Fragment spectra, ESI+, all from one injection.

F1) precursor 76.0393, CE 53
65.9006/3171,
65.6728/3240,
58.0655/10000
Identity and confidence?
Best ion formula, uncertain: C2H6NO2+. This scan alone may not settle the call. Some main peaks are unassigned, so the spectrum may be mixed. Observed at 1881 s.

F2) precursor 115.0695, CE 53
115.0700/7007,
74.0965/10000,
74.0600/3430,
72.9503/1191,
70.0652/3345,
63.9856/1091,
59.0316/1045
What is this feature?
Composition C4H8N3O+; not identified further. What was isolated is the M+1 isotope of that ion. Observed at 1881 s.

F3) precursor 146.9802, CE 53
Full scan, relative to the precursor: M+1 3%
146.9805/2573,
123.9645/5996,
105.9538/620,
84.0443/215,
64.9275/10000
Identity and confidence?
Reads as inorganic or metal-containing ion. Confidence 0.80. Observed at 1884 s.

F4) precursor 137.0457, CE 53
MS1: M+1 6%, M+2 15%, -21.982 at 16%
137.0460/10000 C5H5N4O+ (precursor),
119.0355/833 C5H3N4+ loss of H2O,
110.0350/1561 C4H4N3O+ loss of HCN,
92.0010/1001 C4N2O+•,
67.0292/791 C3H3N2+ loss of C2H2N2O,
55.0294/951 C2H3N2+ loss of C3H2N2O,
50.9685/512
Best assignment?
Tentatively Allopurinol, Oc1ncnc2n[nH]cc12 or a related isomer (C5H4N4O, [M+H]+). Confidence 0.50. Observed at 1884 s.
Possible structures for C5H4N4O [M+H]+ (probability): Allopurinol, Oc1ncnc2n[nH]cc12: 27%; Hypoxanthine, Oc1ncnc2nc[nH]c12: 25%; 2-Hydroxypurine, O=c1ncc2[nH]cnc2[nH]1: 6%; other: 42%

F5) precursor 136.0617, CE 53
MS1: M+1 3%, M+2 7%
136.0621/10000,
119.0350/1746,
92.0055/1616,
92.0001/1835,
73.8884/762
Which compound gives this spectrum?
Composition C5H6N5+; not identified further. Possibly formed in the source. Observed at 1884 s.

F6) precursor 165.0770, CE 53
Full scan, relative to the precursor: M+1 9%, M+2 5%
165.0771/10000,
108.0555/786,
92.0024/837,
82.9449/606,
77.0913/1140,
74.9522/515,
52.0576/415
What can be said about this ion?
Composition C7H9N4O+; not identified further. This scan alone may not settle the call. Observed at 1884 s.

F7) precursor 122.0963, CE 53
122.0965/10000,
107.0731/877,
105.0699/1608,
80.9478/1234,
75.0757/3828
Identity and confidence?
Likely formula C8H11N ([M+H]+, ion C8H12N+). The spectrum may be mixed. Observed at 1884 s.

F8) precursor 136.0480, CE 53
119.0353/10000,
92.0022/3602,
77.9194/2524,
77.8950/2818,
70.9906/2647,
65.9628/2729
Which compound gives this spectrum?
Composition C4H7N3NaO+; not identified further. This ion alone may not settle the call. The spectrum may be mixed. Observed at 1885 s.

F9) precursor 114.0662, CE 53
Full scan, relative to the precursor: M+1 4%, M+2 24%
114.0663/10000 C4H8N3O+ (precursor),
104.0819/345,
89.0302/90,
86.0714/665 C3H8N3+ loss of CO,
72.0443/98 C3H6NO+ loss of CH2N2,
60.0445/102 C2H6NO+ loss of C2H2N2,
55.0546/72
Best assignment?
[M+H]+ of C4H7N3O; best candidate, uncertain: Creatinine, CN1CC(=O)NC1=N. Confidence 0.70. Observed at 1887 s.
Possible structures (probability): Creatinine, CN1CC(=O)NC1=N as [M+H]+: 70%; Creatine, CN(CC(=O)O)C(=N)N as [M+H-H2O]+: 5%; other: 25%

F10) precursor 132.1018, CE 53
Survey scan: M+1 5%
108.8931/449,
90.0550/809 C3H8NO2+ loss of C3H6,
86.0965/10000 C5H12N+ loss of CH2O2,
69.0700/914 C5H9+ loss of CH5NO2
Annotation?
Tentatively Leucine, CC(C)CC(N)C(=O)O or a related isomer (C6H13NO2, [M+H]+). Class: Carboxylic acids and derivatives. Confidence 0.55. Observed at 1887 s.
Possible structures for C6H13NO2 [M+H]+ (probability): Leucine, CC(C)CC(N)C(=O)O: 39%; Isoleucine, CCC(C)C(N)C(=O)O: 10%; other: 51%

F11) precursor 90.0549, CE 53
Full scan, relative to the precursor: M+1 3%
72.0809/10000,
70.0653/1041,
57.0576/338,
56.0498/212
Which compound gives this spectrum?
Composition C3H8NO2+; not identified further. Some main peaks are unassigned, so the spectrum may be mixed. Observed at 1887 s.

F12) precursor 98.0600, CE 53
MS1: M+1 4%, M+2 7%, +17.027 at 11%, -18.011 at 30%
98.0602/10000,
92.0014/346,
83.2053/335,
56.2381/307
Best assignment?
Composition C5H8NO+; not identified further. This scan alone may not settle the call. Observed at 1888 s.

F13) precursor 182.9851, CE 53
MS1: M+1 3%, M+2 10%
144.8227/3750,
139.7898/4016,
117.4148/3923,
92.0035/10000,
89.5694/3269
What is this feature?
Reads as inorganic or metal-containing ion. This scan alone may not settle the call. Confidence 0.78. Observed at 1888 s.

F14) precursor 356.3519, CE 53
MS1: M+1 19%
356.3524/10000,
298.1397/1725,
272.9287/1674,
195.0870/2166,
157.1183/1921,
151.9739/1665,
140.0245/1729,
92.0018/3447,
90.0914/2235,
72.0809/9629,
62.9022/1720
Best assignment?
Best ion formula, uncertain: C22H46NO2+. Observed at 1888 s.

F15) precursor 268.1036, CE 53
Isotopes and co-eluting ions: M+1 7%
268.1043/1534 C10H14N5O4+ (precursor),
136.0619/10000 C5H6N5+ loss of C5H8O4,
119.0350/1290,
92.0013/2693 C4N2O+•,
71.0769/1069,
65.9055/1242
What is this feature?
Tentatively Adenosine, Nc1ncnc2c1ncn2C1OC(CO)C(O)C1O or a related isomer (C10H13N5O4, [M+H]+). Confidence 0.61. Observed at 1888 s.
Possible structures for C10H13N5O4 [M+H]+ (probability): Adenosine, Nc1ncnc2c1ncn2C1OC(CO)C(O)C1O: 36%; 4-(6-aminopurin-9-yl)-2-(hydroxymethyl)oxolane-3,4-diol, Nc1ncnc2c1ncn2C1(O)COC(CO)C1O: 5%; 2-(hydroxymethyl)-5-(2-imino-1H-purin-9-yl)oxolane-3,4-diol, N=c1nc2c(c[nH]1)ncn2C1OC(CO)C(O)C1O: 4%; other: 55%

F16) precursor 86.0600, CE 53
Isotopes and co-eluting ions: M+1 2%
86.0601/10000 C4H8NO+ (precursor),
58.0655/2888 C3H8N+ loss of CO,
52.9837/371
Best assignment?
Composition C4H8NO+; not identified further. This scan alone may not settle the call. Confidence 0.98. Observed at 1890 s.

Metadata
Species: Mus musculus
Acquired on: Thermo Q Exactive Orbitrap
Study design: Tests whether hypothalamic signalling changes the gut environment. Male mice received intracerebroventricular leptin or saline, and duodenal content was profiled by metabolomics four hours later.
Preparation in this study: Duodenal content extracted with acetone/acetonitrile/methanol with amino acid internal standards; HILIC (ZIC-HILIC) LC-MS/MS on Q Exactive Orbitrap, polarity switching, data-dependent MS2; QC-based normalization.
Material: duodenum intestinal content
Treatment: intracerebroventricular leptin
Dose: 3 µg per mouse
Time: 4 h after injection
Study: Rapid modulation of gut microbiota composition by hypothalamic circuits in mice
